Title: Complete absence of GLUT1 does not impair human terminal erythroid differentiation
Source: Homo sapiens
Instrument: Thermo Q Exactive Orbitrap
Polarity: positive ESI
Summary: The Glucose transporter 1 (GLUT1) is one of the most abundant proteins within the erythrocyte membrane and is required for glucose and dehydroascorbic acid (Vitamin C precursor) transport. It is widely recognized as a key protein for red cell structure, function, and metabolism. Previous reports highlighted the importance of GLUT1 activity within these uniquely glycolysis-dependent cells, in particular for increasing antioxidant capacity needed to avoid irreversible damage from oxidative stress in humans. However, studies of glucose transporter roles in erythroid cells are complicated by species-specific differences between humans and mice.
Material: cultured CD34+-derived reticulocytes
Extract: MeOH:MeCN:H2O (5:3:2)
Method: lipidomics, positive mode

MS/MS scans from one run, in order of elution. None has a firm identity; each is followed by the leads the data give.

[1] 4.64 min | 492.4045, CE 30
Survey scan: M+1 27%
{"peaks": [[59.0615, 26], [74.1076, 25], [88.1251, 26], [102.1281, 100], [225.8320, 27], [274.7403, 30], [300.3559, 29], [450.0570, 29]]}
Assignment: Ion formula probably C30H54NO4+. Some main peaks are unassigned, so the spectrum may be mixed.

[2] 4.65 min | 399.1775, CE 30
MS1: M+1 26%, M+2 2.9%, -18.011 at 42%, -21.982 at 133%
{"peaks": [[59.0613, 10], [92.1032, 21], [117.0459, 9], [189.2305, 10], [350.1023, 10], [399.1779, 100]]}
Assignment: The ion is C21H28NaO6+. Another ion of the same compound would help confirm this.

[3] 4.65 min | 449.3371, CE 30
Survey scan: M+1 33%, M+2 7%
{"peaks": [[59.0612, 100, "C2H7N2+"], [80.0999, 7], [92.1040, 16], [209.1176, 14, "C12H17O3+"], [226.1573, 8]]}
Assignment: Ion formula probably C26H45N2O4+. A better scan would help confirm this. (p = 0.84)

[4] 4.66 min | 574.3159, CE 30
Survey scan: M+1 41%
{"peaks": [[87.0072, 41, "C3H3O3+"], [91.0549, 64, "C7H7+"], [135.0807, 100, "C9H11O+"], [209.1182, 77, "C12H17O3+"], [495.0307, 46]]}
Assignment: [M+NH4]+ of C35H40O6; best candidate, uncertain: CC(C)(c1ccc(OCC(O)COCc2ccccc2)cc1)c1ccc(OCC(O)COCc2ccccc2)cc1. Class: Benzene and substituted derivatives. A better scan would help confirm this. (p = 0.66).
Candidates for C35H40O6 [M+NH4]+, with the chance of each: 0.66 CC(C)(c1ccc(OCC(O)COCc2ccccc2)cc1)c1ccc(OCC(O)COCc2ccccc2)cc1; 0.34 not listed

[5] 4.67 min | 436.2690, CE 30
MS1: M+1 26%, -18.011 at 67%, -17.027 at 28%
{"peaks": [[117.0548, 7, "C5H9O3+"], [135.0803, 33, "C9H11O+"], [209.1169, 100, "C12H17O3+"], [251.1632, 4]]}
Assignment: Likely CC(C)OCC(O)COc1ccc(C(C)(C)c2ccc(OCC(O)CO)cc2)cc1 (C24H34O6, [M+NH4]+). (p = 0.78).
Candidates for C24H34O6 [M+NH4]+, with the chance of each: 0.78 CC(C)OCC(O)COc1ccc(C(C)(C)c2ccc(OCC(O)CO)cc2)cc1; 0.22 not listed

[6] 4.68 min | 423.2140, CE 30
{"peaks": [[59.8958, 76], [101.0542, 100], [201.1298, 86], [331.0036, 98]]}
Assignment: The ion is C24H32NaO5+. Another ion of the same compound would help confirm this. Some main peaks are unassigned, so the spectrum may be mixed. The spectrum may be mixed.

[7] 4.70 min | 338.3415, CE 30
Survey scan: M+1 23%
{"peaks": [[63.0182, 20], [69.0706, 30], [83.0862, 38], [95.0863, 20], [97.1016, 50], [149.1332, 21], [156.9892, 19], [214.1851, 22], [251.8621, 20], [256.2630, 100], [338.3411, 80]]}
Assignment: Ion formula probably C22H44NO+.

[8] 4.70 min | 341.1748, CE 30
{"peaks": [[92.1048, 40], [109.1019, 14, "C8H13+"], [135.0806, 14, "C9H11O+"], [173.0958, 100, "C12H13O+"], [299.0625, 30], [315.0887, 13]]}
Assignment: Likely Bisphenol A diglycidyl ether, CC(C)(c1ccc(OCC2CO2)cc1)c1ccc(OCC2CO2)cc1 (C21H24O4, [M+H]+). (p = 0.84) The spectrum may be mixed.
Candidates, with the chance of each: 0.84 Bisphenol A diglycidyl ether, CC(C)(c1ccc(OCC2CO2)cc1)c1ccc(OCC2CO2)cc1 as [M+H]+; 0.03 Bisphenol A (2,3-dihydroxypropyl) glycidyl ether, CC(C)(c1ccc(OCC(O)CO)cc1)c1ccc(OCC2CO2)cc1 as [M+H-H2O]+; 0.13 not listed

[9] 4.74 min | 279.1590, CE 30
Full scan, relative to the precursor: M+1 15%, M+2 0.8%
{"peaks": [[57.0708, 11, "C4H9+"], [71.0861, 5, "C5H11+"], [98.9757, 20], [116.9860, 13], [134.9963, 4], [149.0233, 100, "C8H5O3+"], [158.9722, 7], [167.0340, 3], [176.9827, 11], [177.0434, 6]]}
Assignment: [M+H]+ of C16H22O4; best candidate, uncertain: MEHP, CCCCC(CC)COC(=O)c1ccccc1C(=O)O. (p = 0.55).
Candidates for C16H22O4 [M+H]+, with the chance of each: 0.55 MEHP, CCCCC(CC)COC(=O)c1ccccc1C(=O)O; 0.08 Dibutyl phthalate, CCCCOC(=O)c1ccccc1C(=O)OCCCC; 0.06 Octyl hydrogen phthalate, CCCCCCCCOC(=O)c1ccccc1C(=O)O; 0.04 Diisobutyl phthalate, CC(C)COC(=O)c1ccccc1C(=O)OCC(C)C; 0.27 not listed

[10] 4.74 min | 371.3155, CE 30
{"peaks": [[57.0708, 15, "C4H9+"], [71.0860, 23, "C5H11+"], [73.0471, 24], [91.0584, 20], [101.0599, 35, "C5H9O2+"], [104.0035, 14], [111.0443, 33, "C6H7O2+"], [129.0547, 100, "C6H9O3+"], [135.9745, 16], [147.0650, 26, "C6H11O4+"], [268.2635, 17], [285.0090, 19]]}
Assignment: Likely Di(2-ethylhexyl) adipate, CCCCC(CC)COC(=O)CCCCC(=O)OCC(CC)CCCC (C22H42O4, [M+H]+). Class: Fatty Acyls. (p = 0.85) The spectrum may be mixed.
Candidates for C22H42O4 [M+H]+, with the chance of each: 0.85 Di(2-ethylhexyl) adipate, CCCCC(CC)COC(=O)CCCCC(=O)OCC(CC)CCCC; 0.15 not listed

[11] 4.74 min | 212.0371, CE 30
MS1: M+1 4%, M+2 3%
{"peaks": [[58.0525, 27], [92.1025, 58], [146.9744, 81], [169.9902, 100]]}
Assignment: Likely iron adduct ion: FeC8H14NO2+. A better scan would help confirm this. (p = 0.70)

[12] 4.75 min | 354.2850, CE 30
{"peaks": [[88.1122, 20], [89.9795, 18], [92.1014, 22], [103.0758, 100, "C5H11O2+"], [120.0572, 16, "C8H8O+•"], [178.0889, 18]]}
Assignment: Ion formula probably C17H40NO6+. A better scan would help confirm this. (p = 0.69)

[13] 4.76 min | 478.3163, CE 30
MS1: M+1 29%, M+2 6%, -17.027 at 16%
{"peaks": [[75.0448, 7, "C3H7O2+"], [88.1126, 31], [92.1028, 3], [117.0544, 6, "C5H9O3+"], [117.0912, 4, "C6H13O2+"], [135.0805, 43, "C9H11O+"], [209.1171, 100, "C12H17O3+"], [251.1638, 24]]}
Assignment: Ion formula probably C27H44NO6+. (p = 0.81)

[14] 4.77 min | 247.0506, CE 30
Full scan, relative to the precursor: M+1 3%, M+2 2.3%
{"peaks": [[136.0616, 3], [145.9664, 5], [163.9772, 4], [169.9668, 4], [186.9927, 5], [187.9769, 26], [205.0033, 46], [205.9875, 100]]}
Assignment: Likely inorganic or metal-containing ion. (p = 0.80)

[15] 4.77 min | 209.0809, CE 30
{"peaks": [[107.0495, 7, "C7H7O+"], [135.0803, 100, "C9H11O+"], [149.0232, 28, "C8H5O3+"], [167.9641, 4], [185.9743, 3]]}
Assignment: C11H13O4+; most likely C11H12O4 as [M+H]+. No structure assigned. (p = 0.79) The spectrum may be mixed.

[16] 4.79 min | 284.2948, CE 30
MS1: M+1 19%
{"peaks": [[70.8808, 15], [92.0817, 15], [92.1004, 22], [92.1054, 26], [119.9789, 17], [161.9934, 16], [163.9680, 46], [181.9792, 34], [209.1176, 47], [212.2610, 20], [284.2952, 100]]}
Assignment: Ion formula probably C18H38NO+. Some main peaks are unassigned, so the spectrum may be mixed.

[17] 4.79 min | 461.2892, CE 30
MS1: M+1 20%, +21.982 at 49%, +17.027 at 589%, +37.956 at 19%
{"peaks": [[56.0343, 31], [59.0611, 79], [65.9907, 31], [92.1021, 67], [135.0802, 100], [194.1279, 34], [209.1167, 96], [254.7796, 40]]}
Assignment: Ion formula probably C27H41O6+. Another ion of the same compound would help confirm this. Some main peaks are unassigned, so the spectrum may be mixed.

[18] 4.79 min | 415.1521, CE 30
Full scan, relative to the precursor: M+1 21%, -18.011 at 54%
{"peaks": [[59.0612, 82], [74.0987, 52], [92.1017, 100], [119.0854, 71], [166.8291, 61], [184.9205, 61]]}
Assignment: The ion is C21H28KO6+. Another ion of the same compound would help confirm this. Some main peaks are unassigned, so the spectrum may be mixed.

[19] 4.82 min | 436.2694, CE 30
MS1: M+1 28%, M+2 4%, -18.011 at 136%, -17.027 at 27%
{"peaks": [[74.0943, 3], [84.8980, 4], [108.0127, 4], [117.0547, 4, "C5H9O3+"], [135.0805, 32, "C9H11O+"], [209.1171, 100, "C12H17O3+"], [250.7669, 4], [333.0484, 4]]}
Assignment: Likely CC(C)OCC(O)COc1ccc(C(C)(C)c2ccc(OCC(O)CO)cc2)cc1 (C24H34O6, [M+NH4]+). (p = 0.78).
Candidates for C24H34O6 [M+NH4]+, with the chance of each: 0.78 CC(C)OCC(O)COc1ccc(C(C)(C)c2ccc(OCC(O)CO)cc2)cc1; 0.22 not listed
